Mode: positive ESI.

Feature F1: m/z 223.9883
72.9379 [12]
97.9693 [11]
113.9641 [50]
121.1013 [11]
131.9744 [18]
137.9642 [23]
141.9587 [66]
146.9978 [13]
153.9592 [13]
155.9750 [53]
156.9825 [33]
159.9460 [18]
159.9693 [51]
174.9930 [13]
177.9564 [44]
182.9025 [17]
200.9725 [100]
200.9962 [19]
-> Reads as inorganic or metal-containing ion. RT 8.1 min.

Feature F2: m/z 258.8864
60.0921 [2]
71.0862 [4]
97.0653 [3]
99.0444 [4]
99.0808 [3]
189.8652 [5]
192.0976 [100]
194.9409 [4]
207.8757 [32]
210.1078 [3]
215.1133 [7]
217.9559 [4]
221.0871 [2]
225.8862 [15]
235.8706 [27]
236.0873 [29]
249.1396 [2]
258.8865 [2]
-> Likely iron adduct ion: Fe2C4H5NO5+. A better scan would help confirm this. RT 8.1 min.

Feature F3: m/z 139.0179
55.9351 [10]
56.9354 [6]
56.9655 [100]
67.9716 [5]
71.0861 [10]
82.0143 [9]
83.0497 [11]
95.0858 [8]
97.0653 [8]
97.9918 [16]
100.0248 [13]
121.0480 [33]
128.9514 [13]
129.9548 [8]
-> Reads as inorganic or metal-containing ion. RT 8.1 min.

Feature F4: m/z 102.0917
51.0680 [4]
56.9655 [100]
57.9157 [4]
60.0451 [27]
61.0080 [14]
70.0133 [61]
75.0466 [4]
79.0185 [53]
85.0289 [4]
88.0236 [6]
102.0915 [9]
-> Ion formula probably C5H12NO+. This ion alone may not settle the call. Much of the strong signal is not assigned to this ion. RT 8.2 min.

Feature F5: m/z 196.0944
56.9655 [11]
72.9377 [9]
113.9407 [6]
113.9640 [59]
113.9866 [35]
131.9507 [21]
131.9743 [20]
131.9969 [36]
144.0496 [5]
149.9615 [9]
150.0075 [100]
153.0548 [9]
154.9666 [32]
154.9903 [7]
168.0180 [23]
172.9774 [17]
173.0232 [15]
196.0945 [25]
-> Reads as inorganic or metal-containing ion. A better scan would help confirm this. RT 8.2 min.

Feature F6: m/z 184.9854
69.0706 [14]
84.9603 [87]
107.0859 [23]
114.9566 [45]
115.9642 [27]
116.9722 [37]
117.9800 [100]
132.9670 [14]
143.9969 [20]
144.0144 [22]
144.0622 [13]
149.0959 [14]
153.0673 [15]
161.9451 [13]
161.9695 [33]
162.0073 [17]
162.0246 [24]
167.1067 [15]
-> Reads as inorganic or metal-containing ion. RT 8.2 min.

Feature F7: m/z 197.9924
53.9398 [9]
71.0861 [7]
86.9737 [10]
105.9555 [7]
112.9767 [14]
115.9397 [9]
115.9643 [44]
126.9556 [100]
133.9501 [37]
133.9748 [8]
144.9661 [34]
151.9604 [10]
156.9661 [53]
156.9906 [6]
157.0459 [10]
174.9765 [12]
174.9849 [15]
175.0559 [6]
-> Reads as inorganic or metal-containing ion. RT 8.2 min.

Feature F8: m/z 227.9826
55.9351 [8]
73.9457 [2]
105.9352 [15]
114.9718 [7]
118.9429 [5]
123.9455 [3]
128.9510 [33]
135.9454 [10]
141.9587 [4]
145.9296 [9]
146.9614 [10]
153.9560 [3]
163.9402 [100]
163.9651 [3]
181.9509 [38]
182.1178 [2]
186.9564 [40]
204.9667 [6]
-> Reads as inorganic or metal-containing ion. RT 8.2 min.

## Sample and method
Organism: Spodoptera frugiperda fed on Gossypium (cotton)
Mass spectrometer: Q Exactive
Preparation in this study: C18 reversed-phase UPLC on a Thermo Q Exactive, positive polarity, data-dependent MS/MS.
Material: larval faeces
Method: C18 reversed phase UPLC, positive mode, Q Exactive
Dataset: Massive Cotton pos gutcontent faeces
Repository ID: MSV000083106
